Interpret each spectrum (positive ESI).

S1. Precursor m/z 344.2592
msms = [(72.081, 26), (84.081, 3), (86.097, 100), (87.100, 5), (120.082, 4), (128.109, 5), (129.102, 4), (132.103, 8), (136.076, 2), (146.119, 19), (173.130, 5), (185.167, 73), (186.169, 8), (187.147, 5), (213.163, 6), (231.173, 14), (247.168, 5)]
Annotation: Small ions: 86.097 C5H12N+, 72.081 C4H10N+. It comes off at 200 s.

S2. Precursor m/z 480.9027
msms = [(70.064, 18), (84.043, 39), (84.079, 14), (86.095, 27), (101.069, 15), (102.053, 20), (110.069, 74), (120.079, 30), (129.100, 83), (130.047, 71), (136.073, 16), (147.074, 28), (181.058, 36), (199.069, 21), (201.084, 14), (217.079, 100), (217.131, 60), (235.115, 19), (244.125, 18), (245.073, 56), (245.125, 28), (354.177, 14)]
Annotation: Small ions: 147.074 C5H11N2O3+, 102.053 C4H8NO2+, 101.069 C4H9N2O+, 86.095 C5H12N+, 84.079 C5H10N+, 70.064 C4H8N+. It comes off at 193 s.

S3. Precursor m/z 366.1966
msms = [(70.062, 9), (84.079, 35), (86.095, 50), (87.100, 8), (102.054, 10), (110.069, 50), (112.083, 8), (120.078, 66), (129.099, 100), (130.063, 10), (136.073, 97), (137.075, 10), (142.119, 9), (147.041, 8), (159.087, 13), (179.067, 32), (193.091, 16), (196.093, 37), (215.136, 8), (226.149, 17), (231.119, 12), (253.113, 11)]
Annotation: Small ions: 102.054 C4H8NO2+, 86.095 C5H12N+, 84.079 C5H10N+. It comes off at 183 s.

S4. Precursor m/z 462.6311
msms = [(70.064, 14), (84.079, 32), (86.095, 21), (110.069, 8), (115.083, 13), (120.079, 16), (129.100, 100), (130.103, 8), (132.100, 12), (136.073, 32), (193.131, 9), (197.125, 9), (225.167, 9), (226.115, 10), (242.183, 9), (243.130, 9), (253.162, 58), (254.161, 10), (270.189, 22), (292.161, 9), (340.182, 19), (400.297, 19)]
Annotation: Small ions: 86.095 C5H12N+, 84.079 C5H10N+, 70.064 C4H8N+. It comes off at 191 s.

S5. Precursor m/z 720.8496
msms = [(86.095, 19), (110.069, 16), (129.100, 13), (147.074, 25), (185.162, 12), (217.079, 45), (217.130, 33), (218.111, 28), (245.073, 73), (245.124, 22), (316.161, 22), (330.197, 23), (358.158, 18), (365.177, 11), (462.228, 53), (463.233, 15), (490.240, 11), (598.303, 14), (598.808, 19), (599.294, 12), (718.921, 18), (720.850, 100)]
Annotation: Small ions: 86.095 C5H12N+. It comes off at 194 s.

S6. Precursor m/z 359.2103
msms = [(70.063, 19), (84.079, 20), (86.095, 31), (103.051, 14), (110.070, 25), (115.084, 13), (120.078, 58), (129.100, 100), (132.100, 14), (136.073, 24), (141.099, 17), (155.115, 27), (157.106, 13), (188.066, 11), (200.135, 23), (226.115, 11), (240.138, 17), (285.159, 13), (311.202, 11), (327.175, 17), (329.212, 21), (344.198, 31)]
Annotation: Small ions: 86.095 C5H12N+, 84.079 C5H10N+. It comes off at 178 s.

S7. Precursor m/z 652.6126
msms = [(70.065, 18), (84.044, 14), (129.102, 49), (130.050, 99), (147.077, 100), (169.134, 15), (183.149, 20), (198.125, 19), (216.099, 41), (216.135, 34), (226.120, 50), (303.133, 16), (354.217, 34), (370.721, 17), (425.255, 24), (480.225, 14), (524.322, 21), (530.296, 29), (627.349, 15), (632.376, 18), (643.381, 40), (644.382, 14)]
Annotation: Small ions: 169.134 C9H17N2O+, 84.044 C4H6NO+, 70.065 C4H8N+. It comes off at 198 s.

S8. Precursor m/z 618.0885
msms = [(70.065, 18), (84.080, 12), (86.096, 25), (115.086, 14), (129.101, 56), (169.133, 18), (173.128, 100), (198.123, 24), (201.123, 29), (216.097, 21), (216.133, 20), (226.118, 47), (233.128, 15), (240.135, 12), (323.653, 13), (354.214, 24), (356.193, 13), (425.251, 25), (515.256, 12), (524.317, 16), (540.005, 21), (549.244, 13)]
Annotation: Small ions: 115.086 C5H11N2O+, 86.096 C5H12N+, 84.080 C5H10N+, 70.065 C4H8N+. It comes off at 197 s.

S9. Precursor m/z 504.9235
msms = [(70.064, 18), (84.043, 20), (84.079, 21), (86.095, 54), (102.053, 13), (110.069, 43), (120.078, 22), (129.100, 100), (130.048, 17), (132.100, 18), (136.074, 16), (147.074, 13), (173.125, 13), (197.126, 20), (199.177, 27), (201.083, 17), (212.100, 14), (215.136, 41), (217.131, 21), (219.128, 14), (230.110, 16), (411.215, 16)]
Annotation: Small ions: 102.053 C4H8NO2+, 86.095 C5H12N+, 84.079 C5H10N+, 70.064 C4H8N+. It comes off at 187 s.

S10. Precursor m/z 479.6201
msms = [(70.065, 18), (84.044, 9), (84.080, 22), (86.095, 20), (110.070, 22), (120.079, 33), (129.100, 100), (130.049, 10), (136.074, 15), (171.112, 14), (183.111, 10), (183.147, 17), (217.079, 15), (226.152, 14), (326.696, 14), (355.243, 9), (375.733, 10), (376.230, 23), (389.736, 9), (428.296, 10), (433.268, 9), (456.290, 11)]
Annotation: Small ions: 86.095 C5H12N+, 84.080 C5H10N+, 70.065 C4H8N+. It comes off at 195 s.

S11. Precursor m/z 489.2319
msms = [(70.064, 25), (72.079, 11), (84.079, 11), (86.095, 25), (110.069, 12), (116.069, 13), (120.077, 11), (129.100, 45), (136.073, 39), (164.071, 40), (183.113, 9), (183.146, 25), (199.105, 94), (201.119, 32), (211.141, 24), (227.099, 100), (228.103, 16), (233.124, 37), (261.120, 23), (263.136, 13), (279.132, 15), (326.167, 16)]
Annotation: Small ions: 116.069 C5H10NO2+, 86.095 C5H12N+, 72.079 C4H10N+, 70.064 C4H8N+. It comes off at 188 s.

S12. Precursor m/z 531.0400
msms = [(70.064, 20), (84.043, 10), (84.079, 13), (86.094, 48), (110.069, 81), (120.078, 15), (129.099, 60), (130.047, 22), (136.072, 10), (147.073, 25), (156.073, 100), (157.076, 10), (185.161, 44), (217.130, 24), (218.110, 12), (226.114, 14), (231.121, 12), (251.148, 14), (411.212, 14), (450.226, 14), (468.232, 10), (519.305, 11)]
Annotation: Small ions: 84.079 C5H10N+, 70.064 C4H8N+. It comes off at 179 s.

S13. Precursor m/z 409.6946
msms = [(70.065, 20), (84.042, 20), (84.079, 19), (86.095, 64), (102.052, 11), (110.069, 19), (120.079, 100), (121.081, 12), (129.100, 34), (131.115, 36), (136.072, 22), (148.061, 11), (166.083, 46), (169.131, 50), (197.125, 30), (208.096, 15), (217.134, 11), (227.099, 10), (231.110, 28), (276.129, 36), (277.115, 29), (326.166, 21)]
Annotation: Small ions: 86.095 C5H12N+, 70.065 C4H8N+. It comes off at 193 s.

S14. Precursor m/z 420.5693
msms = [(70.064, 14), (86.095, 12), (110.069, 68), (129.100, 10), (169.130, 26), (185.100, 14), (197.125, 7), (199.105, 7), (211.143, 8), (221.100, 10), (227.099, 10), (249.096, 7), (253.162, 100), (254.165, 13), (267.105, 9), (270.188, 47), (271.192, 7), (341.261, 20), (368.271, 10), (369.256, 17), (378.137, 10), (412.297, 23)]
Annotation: Small ions: 86.095 C5H12N+, 70.064 C4H8N+. It comes off at 190 s.

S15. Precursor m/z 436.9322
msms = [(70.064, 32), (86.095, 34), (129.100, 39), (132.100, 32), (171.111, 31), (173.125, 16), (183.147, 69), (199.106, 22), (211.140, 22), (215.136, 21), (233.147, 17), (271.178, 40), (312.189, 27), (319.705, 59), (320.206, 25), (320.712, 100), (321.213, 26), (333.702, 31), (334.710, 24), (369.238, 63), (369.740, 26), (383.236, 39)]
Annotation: Small ions: 86.095 C5H12N+, 70.064 C4H8N+. It comes off at 194 s.

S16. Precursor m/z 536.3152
msms = [(84.045, 10, "C4H6NO+"), (86.097, 58, "C5H12N+"), (110.072, 9, "C5H8N3+"), (120.081, 12), (129.103, 26), (131.119, 95, "C6H15N2O+"), (132.103, 13), (136.077, 100), (137.081, 10), (197.130, 11, "C15H17+"), (208.099, 23), (214.158, 16, "C15H20N+"), (225.126, 32, "C16H17O+"), (226.126, 8), (242.153, 96, "C16H20NO+"), (243.155, 16), (246.127, 12, "C18H16N+"), (247.111, 24, "C18H15O+"), (264.138, 15), (295.168, 37), (296.171, 8), (405.220, 20, "C19H29N6O4+")]
Annotation: Tentative composition C25H42N7O6+. This spectrum alone may not be enough to confirm it. Confidence 0.52. It comes off at 200 s.

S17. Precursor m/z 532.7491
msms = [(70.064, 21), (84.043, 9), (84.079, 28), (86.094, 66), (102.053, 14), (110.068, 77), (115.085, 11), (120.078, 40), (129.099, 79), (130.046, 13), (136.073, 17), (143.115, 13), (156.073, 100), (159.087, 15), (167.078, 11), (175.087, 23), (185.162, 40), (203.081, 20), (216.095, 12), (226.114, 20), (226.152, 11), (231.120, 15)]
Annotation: Small ions: 115.085 C5H11N2O+, 102.053 C4H8NO2+, 70.064 C4H8N+. It comes off at 181 s.

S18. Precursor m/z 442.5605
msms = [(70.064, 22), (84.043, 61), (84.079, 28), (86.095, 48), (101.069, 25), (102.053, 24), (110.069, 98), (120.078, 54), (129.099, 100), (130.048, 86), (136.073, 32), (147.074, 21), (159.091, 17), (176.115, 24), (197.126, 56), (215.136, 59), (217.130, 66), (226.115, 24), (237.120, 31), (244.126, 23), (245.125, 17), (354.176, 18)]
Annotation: Small ions: 101.069 C4H9N2O+, 86.095 C5H12N+, 84.079 C5H10N+, 70.064 C4H8N+. It comes off at 185 s.

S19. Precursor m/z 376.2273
msms = [(84.080, 13, "C5H10N+"), (86.096, 65, "C5H12N+"), (110.070, 21, "C5H8N3+"), (112.087, 18, "C5H10N3+"), (115.085, 14, "C5H11N2O+"), (120.080, 34), (129.101, 22), (136.076, 22, "C8H10NO+"), (141.066, 23, "C6H9N2O2+"), (141.103, 13, "C7H13N2O+"), (143.117, 22, "C7H15N2O+"), (156.101, 31, "C8H14NO2+"), (157.106, 11), (159.077, 15, "C6H11N2O3+"), (172.071, 24, "C6H10N3O3+"), (183.112, 15, "C9H15N2O2+"), (201.122, 100, "C9H17N2O3+"), (211.155, 11), (223.107, 12), (251.162, 12, "C15H23O3+"), (254.161, 14), (279.155, 17)]
Annotation: [M+H]+ of C17H33N3O4S; a weak lead is Met-Leu-Leu, CSCCC(N)C(=O)NC(CC(C)C)C(=O)NC(CC(C)C)C(=O)O or something close to it. A better scan would help confirm this. Confidence 0.51. It comes off at 197 s.

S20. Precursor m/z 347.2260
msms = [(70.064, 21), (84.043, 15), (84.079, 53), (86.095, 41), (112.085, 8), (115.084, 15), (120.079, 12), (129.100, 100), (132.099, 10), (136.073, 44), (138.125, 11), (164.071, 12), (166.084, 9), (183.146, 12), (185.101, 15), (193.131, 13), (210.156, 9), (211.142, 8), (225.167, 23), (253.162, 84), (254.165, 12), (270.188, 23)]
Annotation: Small ions: 86.095 C5H12N+, 84.079 C5H10N+, 70.064 C4H8N+. It comes off at 192 s.

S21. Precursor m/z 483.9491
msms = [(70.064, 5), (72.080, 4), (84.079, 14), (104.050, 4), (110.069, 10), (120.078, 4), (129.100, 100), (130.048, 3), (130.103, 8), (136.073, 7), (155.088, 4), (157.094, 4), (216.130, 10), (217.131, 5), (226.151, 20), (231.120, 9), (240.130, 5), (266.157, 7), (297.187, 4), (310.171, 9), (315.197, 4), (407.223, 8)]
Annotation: Small ions: 84.079 C5H10N+, 70.064 C4H8N+. It comes off at 186 s.

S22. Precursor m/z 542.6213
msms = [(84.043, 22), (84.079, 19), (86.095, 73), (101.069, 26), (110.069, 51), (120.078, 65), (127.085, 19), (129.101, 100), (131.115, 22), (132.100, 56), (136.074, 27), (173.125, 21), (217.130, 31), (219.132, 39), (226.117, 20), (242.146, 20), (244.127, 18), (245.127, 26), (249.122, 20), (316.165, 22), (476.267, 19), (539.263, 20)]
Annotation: Small ions: 101.069 C4H9N2O+, 86.095 C5H12N+, 84.079 C5H10N+. It comes off at 196 s.

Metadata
Organism or sample type: Mus musculus
MS platform: impact
This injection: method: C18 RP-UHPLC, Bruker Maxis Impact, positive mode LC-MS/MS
Keywords: GNPS, Metabolomics, mus musculus
MassIVE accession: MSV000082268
